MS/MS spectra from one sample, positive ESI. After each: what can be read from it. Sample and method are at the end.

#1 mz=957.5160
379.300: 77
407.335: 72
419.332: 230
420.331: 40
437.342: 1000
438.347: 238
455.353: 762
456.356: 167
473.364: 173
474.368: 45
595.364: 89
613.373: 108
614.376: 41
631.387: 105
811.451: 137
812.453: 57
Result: Ion C48H77O19+, likely [M+H]+ of C48H76O19; structure open. Estimated probability 0.83. Eluted at 388 s.
Peaks: 379.300 C27H39O+ | 419.332 C30H43O+ | 437.342 C30H45O2+ | 455.353 C30H47O3+ | 473.364 C30H49O4+ | 613.373 C36H53O8+ | 811.451 C42H67O15+

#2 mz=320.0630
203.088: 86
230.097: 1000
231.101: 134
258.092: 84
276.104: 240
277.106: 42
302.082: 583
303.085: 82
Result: Reads as metal adduct ion. Estimated probability 0.53. Eluted at 405 s.

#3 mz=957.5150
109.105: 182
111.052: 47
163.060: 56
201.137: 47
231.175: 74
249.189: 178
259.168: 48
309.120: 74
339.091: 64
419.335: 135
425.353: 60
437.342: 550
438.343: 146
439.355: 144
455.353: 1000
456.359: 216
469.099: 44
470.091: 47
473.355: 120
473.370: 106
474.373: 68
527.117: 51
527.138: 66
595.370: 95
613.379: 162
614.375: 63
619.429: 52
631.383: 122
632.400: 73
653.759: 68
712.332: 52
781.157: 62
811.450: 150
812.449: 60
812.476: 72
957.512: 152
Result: Ion C48H77O19+, likely [M+H]+ of C48H76O19; structure open. Estimated probability 0.79. Eluted at 408 s.
Peaks: 163.060 C6H11O5+ | 231.175 C16H23O+ | 259.168 C17H23O2+ | 309.120 C12H21O9+ | 339.091 C12H19O11+ | 419.335 C23H47O6+ | 437.342 C30H45O2+ | 439.355 C30H47O2+ | 455.353 C30H47O3+ | 527.138 C23H27O14+ | 595.370 C29H55O12+ | 631.383 C36H55O9+ | 811.450 C42H67O15+ | 957.512 C48H77O19+ (precursor)

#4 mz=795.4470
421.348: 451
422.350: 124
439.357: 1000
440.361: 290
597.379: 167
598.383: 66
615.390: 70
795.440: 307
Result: [M+H]+ of C42H66O14; probably CC1(C)CC(=O)C2(C)CCC3(C)C(=CCC4C5(C)CCC(OC6OC(C(=O)O)C(O)C(O)C6OC6OC(CO)C(O)C(O)C6O)C(C)(CO)C5CCC43C)C2C1 or a near isomer. Estimated probability 0.79. Eluted at 426 s.
Peaks: 421.348 C30H45O+ | 439.357 C30H47O2+ | 615.390 C36H55O8+

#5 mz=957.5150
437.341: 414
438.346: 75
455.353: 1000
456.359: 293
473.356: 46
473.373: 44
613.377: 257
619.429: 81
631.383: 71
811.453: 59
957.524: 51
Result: Ion C48H77O19+, likely [M+H]+ of C48H76O19; structure open. Estimated probability 0.82. Eluted at 428 s.
Peaks: 437.341 C30H45O2+ | 455.353 C30H47O3+ | 631.383 C36H55O9+ | 811.453 C42H67O15+

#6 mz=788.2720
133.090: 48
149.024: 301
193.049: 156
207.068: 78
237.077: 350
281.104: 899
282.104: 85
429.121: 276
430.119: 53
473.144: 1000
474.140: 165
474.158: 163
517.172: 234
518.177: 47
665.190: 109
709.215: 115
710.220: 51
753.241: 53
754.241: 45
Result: Ion formula probably C38H46NO17+. Estimated probability 0.84. Eluted at 430 s.
Peaks: 149.024 C8H5O3+ | 193.049 C10H9O4+ | 237.077 C12H13O5+ | 281.104 C14H17O6+ | 473.144 C24H25O10+ | 474.140 C23H24NO10+ | 709.215 C36H37O15+ (loss of C2H9NO2) | 753.241 C38H41O16+ (loss of H2O + NH3) | 754.241 C37H40NO16+ (loss of CH6O)

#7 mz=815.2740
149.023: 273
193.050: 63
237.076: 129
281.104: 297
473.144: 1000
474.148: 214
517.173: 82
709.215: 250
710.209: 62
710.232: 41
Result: Ion C40H47O18+, likely [M+H]+ of C40H46O18; structure open. Class: Benzene and substituted derivatives. Estimated probability 0.81. Eluted at 433 s.
Structure candidates for C40H46O18 [M+H]+, most likely first: O=C(OCCOCCO)c1ccc(C(=O)OCCOCCOC(=O)c2ccc(C(=O)OCCOCCOC(=O)c3ccc(C(=O)OCCOCCO)cc3)cc2)cc1, p=0.18 | O=C(OCCOCCO)c1ccccc1C(=O)OCCOCCOC(=O)c1ccccc1C(=O)OCCOCCOC(=O)c1ccccc1C(=O)OCCOCCO (in silico), p=0.03 | not listed, p=0.79
Peaks: 149.023 C8H5O3+ | 193.050 C10H9O4+ | 237.076 C12H13O5+ | 281.104 C14H17O6+ | 473.144 C24H25O10+ | 709.215 C36H37O15+

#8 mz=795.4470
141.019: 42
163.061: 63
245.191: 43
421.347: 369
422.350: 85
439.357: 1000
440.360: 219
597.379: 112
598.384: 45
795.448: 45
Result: [M+H]+ of C42H66O14; probably CC1(C)CC(=O)C2(C)CCC3(C)C(=CCC4C5(C)CCC(OC6OC(C(=O)O)C(O)C(O)C6OC6OC(CO)C(O)C(O)C6O)C(C)(CO)C5CCC43C)C2C1 or a near isomer. Estimated probability 0.79. Eluted at 458 s.
Peaks: 141.019 C6H5O4+ | 163.061 C6H11O5+ | 245.191 C17H25O+ | 421.347 C30H45O+ | 439.357 C30H47O2+ | 795.448 C42H67O14+ (precursor)

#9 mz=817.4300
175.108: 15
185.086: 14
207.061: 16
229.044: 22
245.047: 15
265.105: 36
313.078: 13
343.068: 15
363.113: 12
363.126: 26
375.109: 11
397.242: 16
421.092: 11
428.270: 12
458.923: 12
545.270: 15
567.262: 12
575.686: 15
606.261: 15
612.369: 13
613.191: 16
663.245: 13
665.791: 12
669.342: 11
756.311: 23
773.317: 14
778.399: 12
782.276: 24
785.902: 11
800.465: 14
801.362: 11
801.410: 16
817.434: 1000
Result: Tentatively CC1(C)CC(=O)C2(C)CCC3(C)C(=CCC4C5(C)CCC(OC6OC(C(=O)O)C(O)C(O)C6OC6OC(CO)C(O)C(O)C6O)C(C)(CO)C5CCC43C)C2C1 or a related isomer (C42H66O14, [M+Na]+). This ion alone may not settle the call. Estimated probability 0.69. Eluted at 468 s.
Peaks: 175.108 C10H16NaO+ | 207.061 C9H12NaO4+ | 313.078 C10H17O11+ | 343.068 C14H15O10+ | 375.109 C19H19O8+ | 397.242 C18H37O9+ | 801.410 C41H62NaO14+ (loss of CH4) | 817.434 C42H66NaO14+ (precursor)

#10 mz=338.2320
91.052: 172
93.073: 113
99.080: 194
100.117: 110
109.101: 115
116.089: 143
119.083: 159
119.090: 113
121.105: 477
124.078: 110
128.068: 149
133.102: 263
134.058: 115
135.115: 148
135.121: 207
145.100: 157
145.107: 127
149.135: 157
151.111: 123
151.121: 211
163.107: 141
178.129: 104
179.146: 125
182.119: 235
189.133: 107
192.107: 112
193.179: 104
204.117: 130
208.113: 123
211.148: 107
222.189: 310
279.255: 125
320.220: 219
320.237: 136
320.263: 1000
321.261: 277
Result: Ion formula probably C19H32NO4+. Eluted at 500 s.

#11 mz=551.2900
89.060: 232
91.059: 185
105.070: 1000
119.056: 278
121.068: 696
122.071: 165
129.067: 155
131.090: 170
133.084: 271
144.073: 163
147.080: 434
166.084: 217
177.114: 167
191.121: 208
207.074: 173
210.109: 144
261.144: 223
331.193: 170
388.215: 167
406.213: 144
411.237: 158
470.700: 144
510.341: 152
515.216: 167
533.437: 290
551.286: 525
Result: Ion formula probably C35H39N2O4+. Eluted at 527 s.

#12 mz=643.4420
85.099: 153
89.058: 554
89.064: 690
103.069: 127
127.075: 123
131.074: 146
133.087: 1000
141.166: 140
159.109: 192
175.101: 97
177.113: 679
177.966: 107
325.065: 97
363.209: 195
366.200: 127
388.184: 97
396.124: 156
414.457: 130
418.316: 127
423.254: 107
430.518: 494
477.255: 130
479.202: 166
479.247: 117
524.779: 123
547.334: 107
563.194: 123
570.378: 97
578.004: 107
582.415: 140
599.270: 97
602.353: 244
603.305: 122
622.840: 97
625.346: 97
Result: Ion formula probably C35H63O10+. Much of the strong signal is not assigned to this ion. Eluted at 577 s.

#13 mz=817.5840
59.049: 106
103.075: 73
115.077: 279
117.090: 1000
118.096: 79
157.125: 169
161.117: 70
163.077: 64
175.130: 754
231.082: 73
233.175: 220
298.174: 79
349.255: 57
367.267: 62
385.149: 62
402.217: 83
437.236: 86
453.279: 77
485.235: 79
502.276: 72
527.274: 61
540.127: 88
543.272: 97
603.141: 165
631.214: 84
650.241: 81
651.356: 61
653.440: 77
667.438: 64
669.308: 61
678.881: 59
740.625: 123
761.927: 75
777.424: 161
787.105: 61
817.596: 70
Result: Ion formula probably C41H85O15+. Eluted at 594 s.

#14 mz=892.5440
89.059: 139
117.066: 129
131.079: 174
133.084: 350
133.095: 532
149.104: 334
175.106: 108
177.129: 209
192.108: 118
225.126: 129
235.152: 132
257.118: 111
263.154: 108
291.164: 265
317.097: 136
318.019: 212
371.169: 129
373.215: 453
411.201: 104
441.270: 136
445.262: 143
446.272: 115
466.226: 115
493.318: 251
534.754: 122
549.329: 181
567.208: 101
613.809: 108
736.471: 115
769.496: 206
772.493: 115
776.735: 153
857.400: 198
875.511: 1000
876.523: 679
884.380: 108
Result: Ion formula probably C48H78NO14+. This ion alone may not settle the call. Estimated probability 0.65. Eluted at 597 s.
Peaks: 177.129 C12H17O+ | 225.126 C16H17O+ | 235.152 C11H23O5+ | 257.118 C16H17O3+ | 317.097 C24H13O+ | 371.169 C18H27O8+ | 373.215 C26H29O2+ | 411.201 C21H31O8+ | 441.270 C20H41O10+ | 493.318 C28H45O7+ | 549.329 C27H49O11+ | 567.208 C27H35O13+ | 772.493 C44H70NO10+ | 875.511 C48H75O14+ (loss of NH3)

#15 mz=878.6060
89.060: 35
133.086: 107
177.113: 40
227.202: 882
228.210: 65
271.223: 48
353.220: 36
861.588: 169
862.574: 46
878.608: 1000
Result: [M+NH4]+ of C42H84O17; probably CCCCCCCCCCCC(=O)OCCOCCOCCOCCOCCOCCOCCOCCOCCOCCOCCOCCOCCOCCOCCO or a near isomer. Class: Fatty Acyls. Estimated probability 0.73. Eluted at 605 s.
Structure candidates for C42H84O17 [M+NH4]+, most likely first: CCCCCCCCCCCC(=O)OCCOCCOCCOCCOCCOCCOCCOCCOCCOCCOCCOCCOCCOCCOCCO, p=0.73 | not listed, p=0.27
Peaks: 89.060 C4H9O2+ | 133.086 C6H13O3+ | 177.113 C8H17O4+ | 227.202 C14H27O2+ | 862.574 C41H84NO17+ (loss of CH4) | 878.608 C42H88NO17+ (precursor)

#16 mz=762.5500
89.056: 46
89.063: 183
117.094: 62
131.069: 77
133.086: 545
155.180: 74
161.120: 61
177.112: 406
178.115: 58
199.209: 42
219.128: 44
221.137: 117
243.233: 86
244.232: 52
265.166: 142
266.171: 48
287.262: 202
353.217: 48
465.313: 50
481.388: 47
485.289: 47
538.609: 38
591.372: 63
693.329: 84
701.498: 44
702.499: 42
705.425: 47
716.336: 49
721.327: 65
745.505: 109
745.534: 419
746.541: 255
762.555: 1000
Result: Ion formula probably C37H80NO14+. Estimated probability 0.57. Eluted at 608 s.
Peaks: 133.086 C6H13O3+ | 155.180 C11H23+ | 177.112 C8H17O4+ | 221.137 C10H21O5+ | 243.233 C15H31O2+ | 265.166 C12H25O6+ | 353.217 C16H33O8+ | 701.498 C35H73O13+ (loss of C2H7NO) | 702.499 C34H72NO13+ (loss of C3H8O) | 745.534 C37H77O14+ (loss of NH3) | 762.555 C37H80NO14+ (precursor)

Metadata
Source given for the study: cover crops
Preparation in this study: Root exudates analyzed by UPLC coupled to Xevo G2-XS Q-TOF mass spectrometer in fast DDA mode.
Sample: material: root exudate
Data set: CoverCrop RootExudates LCMS/MS DDA
MassIVE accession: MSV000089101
